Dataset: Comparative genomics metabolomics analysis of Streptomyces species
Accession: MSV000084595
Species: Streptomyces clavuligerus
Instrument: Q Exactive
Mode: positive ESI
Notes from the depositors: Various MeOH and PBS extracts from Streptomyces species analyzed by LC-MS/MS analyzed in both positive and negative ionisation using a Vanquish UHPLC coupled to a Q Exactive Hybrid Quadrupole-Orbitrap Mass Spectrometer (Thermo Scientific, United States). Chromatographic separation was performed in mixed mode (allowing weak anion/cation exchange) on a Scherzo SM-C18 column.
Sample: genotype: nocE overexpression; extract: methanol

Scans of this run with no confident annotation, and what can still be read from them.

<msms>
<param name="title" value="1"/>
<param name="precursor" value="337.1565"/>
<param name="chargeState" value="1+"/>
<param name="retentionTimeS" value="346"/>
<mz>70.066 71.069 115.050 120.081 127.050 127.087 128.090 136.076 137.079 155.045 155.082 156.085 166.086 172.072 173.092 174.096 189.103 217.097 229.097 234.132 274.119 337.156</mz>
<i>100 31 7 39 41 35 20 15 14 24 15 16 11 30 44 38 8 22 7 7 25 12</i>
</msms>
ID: Low-mass fragments fit 173.092 C7H13N2O3+, 155.082 C7H11N2O2+, 155.045 C6H7N2O3+, 136.076 C8H10NO+, 127.087 C6H11N2O+, 127.050 C5H7N2O2+, 120.081 C8H10N+, 115.050 C4H7N2O2+, 70.066 C4H8N+.

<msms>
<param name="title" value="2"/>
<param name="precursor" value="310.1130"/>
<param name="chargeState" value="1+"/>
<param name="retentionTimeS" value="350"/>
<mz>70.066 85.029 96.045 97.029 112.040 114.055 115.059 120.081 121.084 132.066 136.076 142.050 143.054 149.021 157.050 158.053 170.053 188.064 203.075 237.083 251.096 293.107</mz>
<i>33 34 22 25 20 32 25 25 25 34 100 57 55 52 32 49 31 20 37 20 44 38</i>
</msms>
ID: The ion is C11H20NO9+.

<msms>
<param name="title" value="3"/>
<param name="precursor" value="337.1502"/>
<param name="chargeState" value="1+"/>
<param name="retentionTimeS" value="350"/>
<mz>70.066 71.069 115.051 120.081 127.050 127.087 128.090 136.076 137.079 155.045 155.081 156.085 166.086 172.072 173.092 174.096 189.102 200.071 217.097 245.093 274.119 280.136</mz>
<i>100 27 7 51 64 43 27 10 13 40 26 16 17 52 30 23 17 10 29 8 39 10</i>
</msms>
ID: [M+H]+ of C15H20N4O5; a weak lead is Gly-Asn-Phe, NCC(=O)NC(CC(N)=O)C(=O)NC(Cc1ccccc1)C(=O)O or something close to it. (p = 0.65).
Structure candidates for C15H20N4O5 [M+H]+, most likely first: Gly-Asn-Phe, NCC(=O)NC(CC(N)=O)C(=O)NC(Cc1ccccc1)C(=O)O: 65%; not listed: 35%
Peak formulas, by exact mass: 274.119 = C14H16N3O3+ loss of CH5NO2; 245.093 = C13H13N2O3+ loss of C2H8N2O2; 217.097 = C12H13N2O2+; 200.071 = C12H10NO2+; 189.102 = C11H13N2O+; 173.092 = C7H13N2O3+; 172.072 = C6H10N3O3+; 166.086 = C9H12NO2+; 155.081 = C7H11N2O2+; 155.045 = C6H7N2O3+; 136.076 = C8H10NO+; 127.087 = C6H11N2O+; 127.050 = C5H7N2O2+; 120.081 = C8H10N+; 115.051 = C4H7N2O2+; 70.066 = C4H8N+

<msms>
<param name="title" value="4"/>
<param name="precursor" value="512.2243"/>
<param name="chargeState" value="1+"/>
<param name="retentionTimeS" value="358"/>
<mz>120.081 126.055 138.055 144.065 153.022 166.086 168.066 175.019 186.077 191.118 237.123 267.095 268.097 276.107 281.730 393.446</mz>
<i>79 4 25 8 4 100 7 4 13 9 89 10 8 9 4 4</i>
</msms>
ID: Low-mass fragments fit 168.066 C8H10NO3+, 120.081 C8H10N+.

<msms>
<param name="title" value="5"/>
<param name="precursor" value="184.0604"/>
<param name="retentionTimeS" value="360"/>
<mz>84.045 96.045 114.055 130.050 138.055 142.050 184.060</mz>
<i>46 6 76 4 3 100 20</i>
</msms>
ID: Tentatively 1-(2-carboxyethyl)-5-oxopyrrolidine-2-carboxylic acid, O=C(O)CCN1C(=O)CCC1C(=O)O (C8H11NO5, [M+H-H2O]+). Likely class: Carboxylic acids and derivatives. (p = 0.53).
Structure candidates, most likely first: 1-(2-carboxyethyl)-5-oxopyrrolidine-2-carboxylic acid, O=C(O)CCN1C(=O)CCC1C(=O)O as [M+H-H2O]+: 53%; 2-(1-carboxyethylamino)pentanedioic acid, CC(NC(CCC(=O)O)C(=O)O)C(=O)O as [M+H-2H2O]+: 4%; not listed: 43%
Peak formulas, by exact mass: 184.060 = precursor; 142.050 = C6H8NO3+ loss of C2H2O; 130.050 = C5H8NO3+ loss of C3H2O; 114.055 = C5H8NO2+ loss of C3H2O2; 96.045 = C5H6NO+ loss of C3H4O3; 84.045 = C4H6NO+

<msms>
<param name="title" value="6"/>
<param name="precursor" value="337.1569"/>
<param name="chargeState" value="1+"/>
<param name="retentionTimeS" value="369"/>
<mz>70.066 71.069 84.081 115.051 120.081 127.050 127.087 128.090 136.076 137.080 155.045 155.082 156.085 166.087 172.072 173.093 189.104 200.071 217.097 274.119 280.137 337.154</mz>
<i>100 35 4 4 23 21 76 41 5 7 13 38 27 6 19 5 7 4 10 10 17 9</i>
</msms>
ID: Low-mass fragments fit 166.087 C9H12NO2+, 155.082 C7H11N2O2+, 155.045 C6H7N2O3+, 136.076 C8H10NO+, 127.087 C6H11N2O+, 127.050 C5H7N2O2+, 120.081 C8H10N+, 70.066 C4H8N+.

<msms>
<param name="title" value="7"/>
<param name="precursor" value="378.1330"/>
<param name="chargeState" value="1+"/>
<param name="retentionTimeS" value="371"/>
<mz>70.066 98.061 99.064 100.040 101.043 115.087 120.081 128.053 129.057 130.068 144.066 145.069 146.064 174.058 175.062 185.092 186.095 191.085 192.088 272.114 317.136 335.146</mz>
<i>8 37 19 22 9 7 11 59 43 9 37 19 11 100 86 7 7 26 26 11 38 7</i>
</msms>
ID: Best ion formula, uncertain: C14H24N3O7S+. (p = 0.51).
Peak formulas, by exact mass: 317.136 = C13H21N2O7+ loss of CH3NS; 272.114 = C12H18NO6+; 191.085 = C7H15N2O2S+; 186.095 = C9H16NOS+; 185.092 = C8H13N2O3+; 174.058 = C7H12NO2S+; 146.064 = C6H12NOS+; 145.069 = C7H13OS+; 144.066 = C6H10NO3+; 130.068 = C6H12NS+; 129.057 = C9H7N+•; 128.053 = C6H10NS+; 120.081 = C8H10N+; 115.087 = C5H11N2O+; 100.040 = C4H6NO2+; 98.061 = C5H8NO+; 70.066 = C4H8N+

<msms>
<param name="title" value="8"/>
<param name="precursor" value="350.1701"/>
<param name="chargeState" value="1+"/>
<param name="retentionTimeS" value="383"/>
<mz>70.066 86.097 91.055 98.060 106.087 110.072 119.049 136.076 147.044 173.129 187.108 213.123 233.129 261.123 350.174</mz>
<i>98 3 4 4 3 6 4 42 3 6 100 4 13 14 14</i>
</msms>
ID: [M+H]+ of C17H23N3O5; a weak lead is Tyr-Pro-Ala, CC(NC(=O)C1CCCN1C(=O)C(N)Cc1ccc(O)cc1)C(=O)O or something close to it. (p = 0.64).
Structure candidates for C17H23N3O5 [M+H]+, most likely first: Tyr-Pro-Ala, CC(NC(=O)C1CCCN1C(=O)C(N)Cc1ccc(O)cc1)C(=O)O: 64%; not listed: 36%
Peak formulas, by exact mass: 350.174 = precursor; 261.123 = C14H17N2O3+ loss of C3H7NO2; 233.129 = C13H17N2O2+; 187.108 = C8H15N2O3+; 173.129 = C8H17N2O2+; 136.076 = C8H10NO+; 119.049 = C8H7O+; 110.072 = C5H8N3+; 70.066 = C4H8N+

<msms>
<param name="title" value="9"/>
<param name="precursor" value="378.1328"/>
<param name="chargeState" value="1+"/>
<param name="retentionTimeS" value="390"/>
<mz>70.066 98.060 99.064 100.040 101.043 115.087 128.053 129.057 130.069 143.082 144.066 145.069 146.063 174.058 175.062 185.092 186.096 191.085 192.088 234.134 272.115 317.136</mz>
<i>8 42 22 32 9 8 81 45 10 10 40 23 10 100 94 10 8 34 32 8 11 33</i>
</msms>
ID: Best ion formula, uncertain: C14H24N3O7S+. (p = 0.51).
Peak formulas, by exact mass: 317.136 = C13H21N2O7+ loss of CH3NS; 272.115 = C12H18NO6+; 234.134 = C10H20NO5+; 191.085 = C7H15N2O2S+; 186.096 = C9H16NOS+; 185.092 = C8H13N2O3+; 174.058 = C7H12NO2S+; 146.063 = C6H12NOS+; 145.069 = C7H13OS+; 144.066 = C6H10NO3+; 143.082 = C6H11N2O2+; 130.069 = C6H12NS+; 129.057 = C9H7N+•; 128.053 = C6H10NS+; 115.087 = C5H11N2O+; 100.040 = C4H6NO2+; 98.060 = C5H8NO+; 70.066 = C4H8N+

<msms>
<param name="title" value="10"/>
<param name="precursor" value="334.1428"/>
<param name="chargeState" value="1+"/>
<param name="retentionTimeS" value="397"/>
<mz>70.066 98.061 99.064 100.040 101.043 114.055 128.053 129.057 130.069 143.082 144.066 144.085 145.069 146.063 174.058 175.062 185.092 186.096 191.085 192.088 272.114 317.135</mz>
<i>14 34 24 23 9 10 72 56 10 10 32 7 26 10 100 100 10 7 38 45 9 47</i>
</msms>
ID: C13H24N3O5S+; most likely C13H23N3O5S as [M+H]+. No structure assigned. Likely class: Carboxylic acids and derivatives. A better scan would help confirm this. (p = 0.87).
Structure candidates for C13H23N3O5S [M+H]+, most likely first: CC1(C)SC(CNC(=O)CCCC(N)C(=O)O)NC1C(=O)O (in silico): 14%; not listed: 86%
Peak formulas, by exact mass: 191.085 = C7H15N2O2S+; 186.096 = C9H16NOS+; 185.092 = C8H13N2O3+; 174.058 = C7H12NO2S+; 146.063 = C6H12NOS+; 145.069 = C7H13OS+; 144.085 = C7H14NS+; 144.066 = C6H10NO3+; 143.082 = C6H11N2O2+; 130.069 = C6H12NS+; 128.053 = C6H10NS+; 114.055 = C5H8NO2+; 100.040 = C4H6NO2+; 98.061 = C5H8NO+; 70.066 = C4H8N+

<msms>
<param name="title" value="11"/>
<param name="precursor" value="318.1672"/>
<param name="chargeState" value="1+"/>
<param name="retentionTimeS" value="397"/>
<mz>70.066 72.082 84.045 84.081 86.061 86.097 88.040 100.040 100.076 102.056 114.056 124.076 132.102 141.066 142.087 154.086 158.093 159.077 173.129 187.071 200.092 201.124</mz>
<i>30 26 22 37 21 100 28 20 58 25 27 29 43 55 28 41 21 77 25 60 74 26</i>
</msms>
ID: Low-mass fragments fit 173.129 C8H17N2O2+, 159.077 C6H11N2O3+, 158.093 C6H12N3O2+, 154.086 C8H12NO2+, 142.087 C7H12NO2+, 141.066 C6H9N2O2+, 132.102 C6H14NO2+, 124.076 C7H10NO+, 114.056 C5H8NO2+, 102.056 C4H8NO2+, 100.076 C5H10NO+, 88.040 C3H6NO2+, 86.097 C5H12N+, 84.081 C5H10N+, 70.066 C4H8N+.

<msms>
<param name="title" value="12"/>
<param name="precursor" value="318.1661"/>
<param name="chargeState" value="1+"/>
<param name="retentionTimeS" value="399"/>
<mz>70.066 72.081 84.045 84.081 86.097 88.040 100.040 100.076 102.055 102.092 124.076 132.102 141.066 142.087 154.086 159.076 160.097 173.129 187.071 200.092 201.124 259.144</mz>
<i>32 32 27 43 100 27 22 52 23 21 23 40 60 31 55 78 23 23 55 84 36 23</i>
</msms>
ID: Best ion formula, uncertain: C13H24N3O6+. (p = 0.59).
Structure candidates for C13H23N3O6 [M+H]+, most likely first: Asp-Ala-Ile, CCC(C)C(NC(=O)C(C)NC(=O)C(N)CC(=O)O)C(=O)O: 10%; Ala-Asp-Leu, CC(C)CC(NC(=O)C(CC(=O)O)NC(=O)C(C)N)C(=O)O: 7%; Asp-Ala-Leu, CC(C)CC(NC(=O)C(C)NC(=O)C(N)CC(=O)O)C(=O)O: 7%; Gly-Glu-Leu, CC(C)CC(NC(=O)C(CCC(=O)O)NC(=O)CN)C(=O)O: 5%; Ile-Asp-Ala, CCC(C)C(N)C(=O)NC(CC(=O)O)C(=O)NC(C)C(=O)O: 4%; not listed: 67%
Peak formulas, by exact mass: 201.124 = C9H17N2O3+; 200.092 = C9H14NO4+; 187.071 = C7H11N2O4+; 173.129 = C8H17N2O2+; 160.097 = C7H14NO3+; 159.076 = C6H11N2O3+; 154.086 = C8H12NO2+; 142.087 = C7H12NO2+; 141.066 = C6H9N2O2+; 132.102 = C6H14NO2+; 124.076 = C7H10NO+; 102.092 = C5H12NO+; 102.055 = C4H8NO2+; 100.076 = C5H10NO+; 100.040 = C4H6NO2+; 88.040 = C3H6NO2+; 86.097 = C5H12N+; 84.081 = C5H10N+; 84.045 = C4H6NO+; 72.081 = C4H10N+; 70.066 = C4H8N+

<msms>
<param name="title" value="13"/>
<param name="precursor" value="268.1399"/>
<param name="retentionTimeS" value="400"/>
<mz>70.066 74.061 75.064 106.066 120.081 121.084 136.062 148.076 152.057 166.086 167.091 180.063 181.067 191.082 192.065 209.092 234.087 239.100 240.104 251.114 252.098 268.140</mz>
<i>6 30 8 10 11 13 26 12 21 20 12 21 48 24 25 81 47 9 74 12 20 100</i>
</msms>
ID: Neutral losses: NH3 to 251.114. Low-mass fragments fit 136.062 C5H6N5+, 74.061 C3H8NO+.

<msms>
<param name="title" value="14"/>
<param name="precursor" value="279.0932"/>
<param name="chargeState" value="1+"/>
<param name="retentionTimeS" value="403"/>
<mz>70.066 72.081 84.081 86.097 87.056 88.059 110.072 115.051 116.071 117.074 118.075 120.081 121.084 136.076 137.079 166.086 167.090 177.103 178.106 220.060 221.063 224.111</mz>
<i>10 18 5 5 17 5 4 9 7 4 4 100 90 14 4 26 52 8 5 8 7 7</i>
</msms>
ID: Low-mass fragments fit 120.081 C8H10N+, 115.051 C4H7N2O2+, 87.056 C3H7N2O+, 86.097 C5H12N+, 84.081 C5H10N+, 72.081 C4H10N+.

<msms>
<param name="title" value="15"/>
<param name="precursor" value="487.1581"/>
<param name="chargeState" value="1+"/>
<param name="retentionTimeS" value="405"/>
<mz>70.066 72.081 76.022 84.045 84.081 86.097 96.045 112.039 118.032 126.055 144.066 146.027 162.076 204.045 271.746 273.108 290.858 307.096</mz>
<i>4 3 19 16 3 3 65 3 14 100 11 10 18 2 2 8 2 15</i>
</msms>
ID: [M+H]+ of C17H30N2O12S; a weak lead is Mycothiol, CC(=O)NC(CS)C(=O)NC1C(OC2C(O)C(O)C(O)C(O)C2O)OC(CO)C(O)C1O or something close to it. Likely class: Organooxygen compounds. (p = 0.52).
Structure candidates for C17H30N2O12S [M+H]+, most likely first: Mycothiol, CC(=O)NC(CS)C(=O)NC1C(OC2C(O)C(O)C(O)C(O)C2O)OC(CO)C(O)C1O: 29%; not listed: 71%
Peak formulas, by exact mass: 307.096 = C11H19N2O6S+; 273.108 = C11H17N2O6+; 162.076 = C6H12NO4+; 146.027 = C5H8NO2S+; 144.066 = C6H10NO3+; 126.055 = C6H8NO2+; 118.032 = C4H8NOS+; 96.045 = C5H6NO+; 84.045 = C4H6NO+; 76.022 = C2H6NS+; 70.066 = C4H8N+

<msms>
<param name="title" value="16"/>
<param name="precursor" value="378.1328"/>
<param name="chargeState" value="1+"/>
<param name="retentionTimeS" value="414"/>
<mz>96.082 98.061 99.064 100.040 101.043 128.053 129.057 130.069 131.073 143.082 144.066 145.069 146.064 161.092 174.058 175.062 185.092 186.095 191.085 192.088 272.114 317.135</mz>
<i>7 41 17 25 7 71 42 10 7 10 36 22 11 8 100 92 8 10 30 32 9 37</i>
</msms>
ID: Best ion formula, uncertain: C14H24N3O7S+. (p = 0.51).
Peak formulas, by exact mass: 317.135 = C13H21N2O7+ loss of CH3NS; 272.114 = C12H18NO6+; 191.085 = C7H15N2O2S+; 186.095 = C9H16NOS+; 185.092 = C8H13N2O3+; 174.058 = C7H12NO2S+; 161.092 = C6H13N2O3+; 146.064 = C6H12NOS+; 145.069 = C7H13OS+; 144.066 = C6H10NO3+; 143.082 = C6H11N2O2+; 130.069 = C6H12NS+; 129.057 = C9H7N+•; 128.053 = C6H10NS+; 100.040 = C4H6NO2+; 98.061 = C5H8NO+; 96.082 = C6H10N+

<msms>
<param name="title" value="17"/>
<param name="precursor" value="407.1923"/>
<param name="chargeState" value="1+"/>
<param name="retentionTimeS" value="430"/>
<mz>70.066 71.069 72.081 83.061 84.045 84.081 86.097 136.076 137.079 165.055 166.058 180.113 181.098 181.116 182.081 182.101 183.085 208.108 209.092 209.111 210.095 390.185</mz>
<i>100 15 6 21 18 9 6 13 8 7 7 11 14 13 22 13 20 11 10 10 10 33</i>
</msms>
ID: [M+H]+ of C19H26N4O6; a weak lead is Gln-Pro-Tyr, NC(=O)CCC(N)C(=O)N1CCCC1C(=O)NC(Cc1ccc(O)cc1)C(=O)O or something close to it. (p = 0.51).
Structure candidates for C19H26N4O6 [M+H]+, most likely first: Gln-Pro-Tyr, NC(=O)CCC(N)C(=O)N1CCCC1C(=O)NC(Cc1ccc(O)cc1)C(=O)O: 20%; not listed: 80%
Peak formulas, by exact mass: 209.092 = C10H13N2O3+; 208.108 = C10H14N3O2+; 182.081 = C9H12NO3+; 181.098 = C9H13N2O2+; 165.055 = C9H9O3+; 136.076 = C8H10NO+; 86.097 = C5H12N+; 84.081 = C5H10N+; 84.045 = C4H6NO+; 83.061 = C4H7N2+; 72.081 = C4H10N+; 70.066 = C4H8N+

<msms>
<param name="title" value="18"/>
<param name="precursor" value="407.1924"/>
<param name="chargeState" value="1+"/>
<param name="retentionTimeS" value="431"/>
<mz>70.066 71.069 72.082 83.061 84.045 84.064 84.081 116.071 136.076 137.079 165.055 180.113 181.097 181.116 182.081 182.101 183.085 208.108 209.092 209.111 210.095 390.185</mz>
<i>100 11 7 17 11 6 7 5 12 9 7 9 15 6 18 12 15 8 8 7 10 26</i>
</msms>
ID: [M+H]+ of C19H26N4O6; a weak lead is Gln-Pro-Tyr, NC(=O)CCC(N)C(=O)N1CCCC1C(=O)NC(Cc1ccc(O)cc1)C(=O)O or something close to it. (p = 0.51).
Structure candidates for C19H26N4O6 [M+H]+, most likely first: Gln-Pro-Tyr, NC(=O)CCC(N)C(=O)N1CCCC1C(=O)NC(Cc1ccc(O)cc1)C(=O)O: 20%; not listed: 80%
Peak formulas, by exact mass: 209.092 = C10H13N2O3+; 208.108 = C10H14N3O2+; 182.081 = C9H12NO3+; 181.097 = C9H13N2O2+; 180.113 = C9H14N3O+; 165.055 = C9H9O3+; 136.076 = C8H10NO+; 116.071 = C5H10NO2+; 84.081 = C5H10N+; 84.045 = C4H6NO+; 83.061 = C4H7N2+; 72.082 = C4H10N+; 70.066 = C4H8N+

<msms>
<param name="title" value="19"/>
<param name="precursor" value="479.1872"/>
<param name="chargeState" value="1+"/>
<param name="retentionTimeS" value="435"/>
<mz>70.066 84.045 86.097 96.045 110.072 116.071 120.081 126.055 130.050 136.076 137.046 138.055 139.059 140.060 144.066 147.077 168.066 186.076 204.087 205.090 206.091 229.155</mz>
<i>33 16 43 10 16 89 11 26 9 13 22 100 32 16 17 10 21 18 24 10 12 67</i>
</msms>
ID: C19H31N2O12+; most likely C19H30N2O12 as [M+H]+. No structure assigned. (p = 0.80).
Peak formulas, by exact mass: 229.155 = C11H21N2O3+; 204.087 = C8H14NO5+; 186.076 = C8H12NO4+; 168.066 = C8H10NO3+; 147.077 = C5H11N2O3+; 144.066 = C6H10NO3+; 138.055 = C7H8NO2+; 136.076 = C8H10NO+; 130.050 = C5H8NO3+; 126.055 = C6H8NO2+; 120.081 = C8H10N+; 116.071 = C5H10NO2+; 96.045 = C5H6NO+; 86.097 = C5H12N+; 84.045 = C4H6NO+; 70.066 = C4H8N+

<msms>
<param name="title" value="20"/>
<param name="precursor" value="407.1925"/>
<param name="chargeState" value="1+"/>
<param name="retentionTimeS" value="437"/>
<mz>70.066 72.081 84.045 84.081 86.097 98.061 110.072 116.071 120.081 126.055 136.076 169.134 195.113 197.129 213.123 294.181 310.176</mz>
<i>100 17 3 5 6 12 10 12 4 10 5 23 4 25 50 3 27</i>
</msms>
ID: C19H27N4O6+; most likely C19H26N4O6 as [M+H]+. No structure assigned. A better scan would help confirm this. (p = 0.89).
Structure candidates for C19H26N4O6 [M+H]+, most likely first: Gln-Pro-Tyr, NC(=O)CCC(N)C(=O)N1CCCC1C(=O)NC(Cc1ccc(O)cc1)C(=O)O: 16%; not listed: 84%
Peak formulas, by exact mass: 310.176 = C15H24N3O4+ loss of C4H3NO2; 213.123 = C10H17N2O3+; 197.129 = C10H17N2O2+; 195.113 = C10H15N2O2+; 169.134 = C9H17N2O+; 136.076 = C8H10NO+; 126.055 = C6H8NO2+; 116.071 = C5H10NO2+; 110.072 = C5H8N3+; 98.061 = C5H8NO+; 86.097 = C5H12N+; 84.081 = C5H10N+; 72.081 = C4H10N+; 70.066 = C4H8N+

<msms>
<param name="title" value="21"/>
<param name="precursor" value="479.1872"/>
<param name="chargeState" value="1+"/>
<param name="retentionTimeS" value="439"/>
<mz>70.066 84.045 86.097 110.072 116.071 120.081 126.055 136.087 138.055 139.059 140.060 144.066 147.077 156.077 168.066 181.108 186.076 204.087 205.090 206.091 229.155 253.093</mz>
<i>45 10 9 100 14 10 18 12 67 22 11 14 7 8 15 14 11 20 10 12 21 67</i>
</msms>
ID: C19H31N2O12+; most likely C19H30N2O12 as [M+H]+. No structure assigned. (p = 0.78).
Peak formulas, by exact mass: 253.093 = C9H17O8+; 229.155 = C11H21N2O3+; 204.087 = C8H14NO5+; 186.076 = C8H12NO4+; 181.108 = C7H17O5+; 168.066 = C8H10NO3+; 147.077 = C5H11N2O3+; 144.066 = C6H10NO3+; 138.055 = C7H8NO2+; 126.055 = C6H8NO2+; 120.081 = C8H10N+; 116.071 = C5H10NO2+; 86.097 = C5H12N+; 84.045 = C4H6NO+; 70.066 = C4H8N+

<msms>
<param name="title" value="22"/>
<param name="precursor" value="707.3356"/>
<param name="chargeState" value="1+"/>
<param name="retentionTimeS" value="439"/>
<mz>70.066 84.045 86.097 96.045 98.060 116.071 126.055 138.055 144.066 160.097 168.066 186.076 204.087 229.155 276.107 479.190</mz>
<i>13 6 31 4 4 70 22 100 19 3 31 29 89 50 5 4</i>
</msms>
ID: C30H51N4O15+; most likely C30H50N4O15 as [M+H]+. No structure assigned. (p = 0.80).
Peak formulas, by exact mass: 479.190 = C19H31N2O12+; 229.155 = C11H21N2O3+; 204.087 = C8H14NO5+; 186.076 = C8H12NO4+; 168.066 = C8H10NO3+; 144.066 = C6H10NO3+; 138.055 = C7H8NO2+; 126.055 = C6H8NO2+; 116.071 = C5H10NO2+; 96.045 = C5H6NO+; 86.097 = C5H12N+; 84.045 = C4H6NO+; 70.066 = C4H8N+
